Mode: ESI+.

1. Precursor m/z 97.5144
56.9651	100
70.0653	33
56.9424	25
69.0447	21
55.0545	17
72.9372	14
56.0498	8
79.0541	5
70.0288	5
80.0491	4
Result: No annotation. Retention time: 6.1 min.

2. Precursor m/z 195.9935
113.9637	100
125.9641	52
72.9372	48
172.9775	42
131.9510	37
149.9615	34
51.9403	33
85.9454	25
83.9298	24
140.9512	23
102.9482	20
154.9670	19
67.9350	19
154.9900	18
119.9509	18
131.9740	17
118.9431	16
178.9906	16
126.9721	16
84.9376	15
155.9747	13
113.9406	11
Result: Reads as inorganic or metal-containing ion. Retention time: 5.9 min.

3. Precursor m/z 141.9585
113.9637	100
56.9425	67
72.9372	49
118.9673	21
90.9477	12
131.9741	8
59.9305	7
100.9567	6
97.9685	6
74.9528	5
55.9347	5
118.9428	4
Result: Reads as inorganic or metal-containing ion. Retention time: 5.9 min.

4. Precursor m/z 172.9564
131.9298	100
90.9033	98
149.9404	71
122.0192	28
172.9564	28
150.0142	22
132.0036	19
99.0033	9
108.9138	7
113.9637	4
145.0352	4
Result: Reads as inorganic or metal-containing ion. Retention time: 6.1 min.

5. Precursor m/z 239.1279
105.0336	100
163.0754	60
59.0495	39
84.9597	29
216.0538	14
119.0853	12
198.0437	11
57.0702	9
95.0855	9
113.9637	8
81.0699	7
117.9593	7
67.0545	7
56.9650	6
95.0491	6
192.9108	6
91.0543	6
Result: Ion C13H19O4+, likely [M+H]+ of C13H18O4; structure open. Retention time: 6.1 min.
Peak assignments: 57.0702 C4H9+ (C9H10O4 lost); 59.0495 C3H7O+ (C10H12O3 lost); 67.0545 C5H7+ (C8H12O4 lost); 81.0699 C6H9+ (C7H10O4 lost); 91.0543 C7H7+ (C6H12O4 lost); 95.0491 C6H7O+ (C7H12O3 lost); 95.0855 C7H11+ (C6H8O4 lost); 105.0336 C7H5O+ (C6H14O3 lost); 119.0853 C9H11+ (C4H8O4 lost); 163.0754 C10H11O2+ (C3H8O2 lost)

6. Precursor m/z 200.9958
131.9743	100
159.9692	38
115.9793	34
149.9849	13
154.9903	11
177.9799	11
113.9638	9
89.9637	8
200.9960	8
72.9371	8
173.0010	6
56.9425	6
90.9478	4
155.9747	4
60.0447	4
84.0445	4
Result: Reads as inorganic or metal-containing ion. Retention time: 6.1 min.

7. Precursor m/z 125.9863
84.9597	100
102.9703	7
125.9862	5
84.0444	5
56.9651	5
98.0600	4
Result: Reads as calcium adduct ion (CaC3H4NO2+). Retention time: 6.0 min.

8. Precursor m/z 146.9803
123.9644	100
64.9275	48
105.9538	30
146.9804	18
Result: Reads as inorganic or metal-containing ion. Retention time: 6.0 min.

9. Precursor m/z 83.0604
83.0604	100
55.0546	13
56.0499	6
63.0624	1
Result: Ion C4H7N2+, likely [M+H]+ of C4H6N2; structure open. Retention time: 6.1 min.

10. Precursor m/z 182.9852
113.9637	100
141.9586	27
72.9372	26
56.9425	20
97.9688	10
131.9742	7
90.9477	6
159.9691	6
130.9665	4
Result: Reads as inorganic or metal-containing ion. Retention time: 6.0 min.

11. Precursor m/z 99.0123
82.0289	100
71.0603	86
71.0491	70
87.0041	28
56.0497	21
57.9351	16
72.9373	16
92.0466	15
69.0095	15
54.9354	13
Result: Not annotated. Retention time: 6.1 min.

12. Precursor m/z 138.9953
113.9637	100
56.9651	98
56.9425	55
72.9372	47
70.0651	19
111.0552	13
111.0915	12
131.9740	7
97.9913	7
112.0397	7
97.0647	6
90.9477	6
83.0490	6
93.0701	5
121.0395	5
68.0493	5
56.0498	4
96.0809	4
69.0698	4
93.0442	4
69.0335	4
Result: Reads as inorganic or metal-containing ion. Retention time: 6.1 min.

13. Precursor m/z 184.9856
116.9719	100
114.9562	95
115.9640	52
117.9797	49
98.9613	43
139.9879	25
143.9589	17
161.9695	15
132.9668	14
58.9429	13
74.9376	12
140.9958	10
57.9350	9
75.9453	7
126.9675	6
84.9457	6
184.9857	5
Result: Reads as inorganic or metal-containing ion. Retention time: 5.9 min.

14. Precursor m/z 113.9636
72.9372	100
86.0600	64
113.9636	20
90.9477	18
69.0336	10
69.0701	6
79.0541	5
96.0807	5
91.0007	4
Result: Reads as iron adduct ion (FeC2H4NO+). Retention time: 5.9 min.

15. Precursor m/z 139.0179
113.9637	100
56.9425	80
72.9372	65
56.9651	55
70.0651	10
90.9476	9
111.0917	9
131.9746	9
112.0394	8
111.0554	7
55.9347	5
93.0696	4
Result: Reads as inorganic or metal-containing ion. Retention time: 6.0 min.

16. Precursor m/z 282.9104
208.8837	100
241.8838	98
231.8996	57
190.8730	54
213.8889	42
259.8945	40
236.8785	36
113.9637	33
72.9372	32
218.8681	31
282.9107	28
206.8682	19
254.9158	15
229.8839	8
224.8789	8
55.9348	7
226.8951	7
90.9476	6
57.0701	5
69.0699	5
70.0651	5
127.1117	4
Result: Reads as inorganic or metal-containing ion. Retention time: 6.1 min.

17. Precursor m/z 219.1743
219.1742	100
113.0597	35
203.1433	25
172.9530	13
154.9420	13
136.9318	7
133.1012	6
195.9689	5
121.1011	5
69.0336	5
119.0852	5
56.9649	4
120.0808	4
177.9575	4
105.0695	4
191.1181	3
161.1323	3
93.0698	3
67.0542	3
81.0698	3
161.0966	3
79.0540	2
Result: Low-mass fragments fit 161.1323 C12H17+, 133.1012 C10H13+, 121.1011 C9H13+, 119.0852 C9H11+, 105.0695 C8H9+, 93.0698 C7H9+, 81.0698 C6H9+, 69.0336 C4H5O+, 67.0542 C5H7+. Retention time: 6.1 min.

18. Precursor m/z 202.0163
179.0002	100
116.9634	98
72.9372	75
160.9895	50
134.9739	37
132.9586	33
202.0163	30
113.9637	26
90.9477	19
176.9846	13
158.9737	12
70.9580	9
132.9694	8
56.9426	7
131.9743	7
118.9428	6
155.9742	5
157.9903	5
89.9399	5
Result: Reads as inorganic or metal-containing ion. Retention time: 6.1 min.

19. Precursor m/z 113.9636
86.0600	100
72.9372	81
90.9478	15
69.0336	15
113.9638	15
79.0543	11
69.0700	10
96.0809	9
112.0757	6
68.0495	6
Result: Reads as iron adduct ion (FeC2H4NO+). A better scan would help confirm this. Retention time: 6.1 min.

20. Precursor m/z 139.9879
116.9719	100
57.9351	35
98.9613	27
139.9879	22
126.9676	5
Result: Reads as inorganic or metal-containing ion. A better scan would help confirm this. Retention time: 5.9 min.

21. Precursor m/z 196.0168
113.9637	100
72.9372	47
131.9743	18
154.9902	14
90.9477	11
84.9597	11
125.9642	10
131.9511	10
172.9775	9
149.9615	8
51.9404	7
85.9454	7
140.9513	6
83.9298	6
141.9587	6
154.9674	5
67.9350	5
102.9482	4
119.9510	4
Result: Reads as inorganic or metal-containing ion. Retention time: 6.1 min.

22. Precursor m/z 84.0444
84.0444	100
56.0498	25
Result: Ion C4H6NO+, likely [M+H]+ of C4H5NO; structure open. Retention time: 6.0 min.
Peak assignments: 56.0498 C3H6N+ (CO lost); 84.0444 precursor

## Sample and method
MS platform: Q Exactive
Method: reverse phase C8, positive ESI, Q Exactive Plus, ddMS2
Run type: blank
Title: Mice GIMap Large-Intestine Positive
MassIVE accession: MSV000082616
